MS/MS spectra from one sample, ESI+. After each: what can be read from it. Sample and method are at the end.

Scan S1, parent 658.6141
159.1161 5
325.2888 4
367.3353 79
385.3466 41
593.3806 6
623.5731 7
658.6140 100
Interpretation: Ion C43H80NO3+, likely [M+NH4]+ of C43H76O3; structure open. RT 10.2 min.

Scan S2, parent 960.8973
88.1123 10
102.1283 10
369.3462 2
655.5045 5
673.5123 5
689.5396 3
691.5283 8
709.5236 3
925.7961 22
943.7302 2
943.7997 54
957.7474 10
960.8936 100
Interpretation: Best ion formula, uncertain: C61H118NO6+. RT 10.7 min.

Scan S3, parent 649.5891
88.1149 3
203.1784 1 C15H23+
258.2807 2
259.2924 1
301.2874 1 C22H37+
313.2881 2 C23H37+
347.3009 2
361.3113 7 C24H41O2+
369.3509 21 C27H45+
373.3086 6 C25H41O2+
387.3294 1
552.4891 4 C38H64O2+•
562.4033 15
649.5931 100 C45H77O2+ precursor
Interpretation: A weak lead: CE 18:2, C45H76O2, [M+H]+. A better scan would help confirm this. Estimated probability 0.64. RT 10.8 min.

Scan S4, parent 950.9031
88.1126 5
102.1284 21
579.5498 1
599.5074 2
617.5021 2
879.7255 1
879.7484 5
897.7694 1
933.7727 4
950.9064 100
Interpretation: Best ion formula, uncertain: C60H120NO6+. A better scan would help confirm this. Estimated probability 0.80. RT 11.0 min.

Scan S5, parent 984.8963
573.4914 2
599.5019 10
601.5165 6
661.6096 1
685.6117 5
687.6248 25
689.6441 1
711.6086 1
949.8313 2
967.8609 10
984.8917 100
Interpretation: Ion formula C63H118NO6+; adduct and structure open. RT 11.2 min.

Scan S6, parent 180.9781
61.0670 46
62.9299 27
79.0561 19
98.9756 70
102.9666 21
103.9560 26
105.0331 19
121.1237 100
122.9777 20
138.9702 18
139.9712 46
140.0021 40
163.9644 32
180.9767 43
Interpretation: No annotation. RT 11.4 min.

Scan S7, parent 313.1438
91.0552 76 C7H7+
105.0308 4
149.0229 100 C8H5O3+
165.1268 4 C11H17O+
205.0875 19
226.9886 11
259.9426 5
269.0269 5
277.2182 6
295.2209 6
296.1862 8
313.1434 57 C19H21O4+ precursor
Interpretation: Likely Benzyl butyl phthalate, CCCCOC(=O)c1ccccc1C(=O)OCc1ccccc1 or a close isomer (C19H20O4, [M+H]+). A better scan would help confirm this. Estimated probability 0.83. RT 11.4 min.
Chance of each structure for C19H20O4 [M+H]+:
  Benzyl butyl phthalate, CCCCOC(=O)c1ccccc1C(=O)OCc1ccccc1: 0.83
  something else: 0.17

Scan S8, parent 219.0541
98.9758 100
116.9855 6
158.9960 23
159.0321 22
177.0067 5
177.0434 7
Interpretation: Reads as metal adduct ion. Estimated probability 0.60. RT 11.5 min.

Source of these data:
Organism or sample type: Rattus norvegicus
Treatment: caloric restriction 40%
Feeding state: Fast
Method: reversed phase LC-QTOF
Time: 52 weeks of diet
Material: plasma
Genotype: high capacity runner
Study: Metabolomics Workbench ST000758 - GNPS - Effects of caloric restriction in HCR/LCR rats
